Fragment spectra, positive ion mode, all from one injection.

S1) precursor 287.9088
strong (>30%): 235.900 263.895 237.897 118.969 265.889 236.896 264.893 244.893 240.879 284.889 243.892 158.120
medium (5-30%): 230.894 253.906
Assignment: Reads as inorganic or metal-containing ion. Confidence 0.80. Retention time: 656 s.

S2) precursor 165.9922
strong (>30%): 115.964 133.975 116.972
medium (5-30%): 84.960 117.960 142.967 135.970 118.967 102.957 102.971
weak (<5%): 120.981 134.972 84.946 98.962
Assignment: Reads as inorganic or metal-containing ion. Confidence 0.80. Retention time: 656 s.

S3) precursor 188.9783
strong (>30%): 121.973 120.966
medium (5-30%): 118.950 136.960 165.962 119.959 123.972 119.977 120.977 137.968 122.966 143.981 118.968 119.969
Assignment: Reads as inorganic or metal-containing ion. Confidence 0.80. Retention time: 657 s.

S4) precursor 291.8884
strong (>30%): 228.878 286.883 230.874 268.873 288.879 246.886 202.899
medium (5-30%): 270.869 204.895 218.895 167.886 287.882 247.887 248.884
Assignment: Reads as inorganic or metal-containing ion. Confidence 0.80. Retention time: 657 s.

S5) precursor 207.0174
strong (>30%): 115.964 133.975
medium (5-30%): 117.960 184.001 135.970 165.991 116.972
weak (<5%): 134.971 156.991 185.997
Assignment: Reads as inorganic or metal-containing ion. Confidence 0.80. Retention time: 657 s.

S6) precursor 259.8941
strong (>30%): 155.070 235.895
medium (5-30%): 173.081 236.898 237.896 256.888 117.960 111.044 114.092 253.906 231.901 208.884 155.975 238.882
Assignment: Reads as inorganic or metal-containing ion. Confidence 0.80. Retention time: 657 s.

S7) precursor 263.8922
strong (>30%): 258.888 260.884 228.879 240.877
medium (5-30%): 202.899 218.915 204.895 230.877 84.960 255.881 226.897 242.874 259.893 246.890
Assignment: Reads as inorganic or metal-containing ion. Confidence 0.80. Retention time: 658 s.

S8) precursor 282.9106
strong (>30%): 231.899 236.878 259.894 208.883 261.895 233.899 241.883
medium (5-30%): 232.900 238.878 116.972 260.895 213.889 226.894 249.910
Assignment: Reads as inorganic or metal-containing ion. Confidence 0.80. Retention time: 658 s.

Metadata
Species: Homo sapiens
Mass spectrometer: Q Exactive
Study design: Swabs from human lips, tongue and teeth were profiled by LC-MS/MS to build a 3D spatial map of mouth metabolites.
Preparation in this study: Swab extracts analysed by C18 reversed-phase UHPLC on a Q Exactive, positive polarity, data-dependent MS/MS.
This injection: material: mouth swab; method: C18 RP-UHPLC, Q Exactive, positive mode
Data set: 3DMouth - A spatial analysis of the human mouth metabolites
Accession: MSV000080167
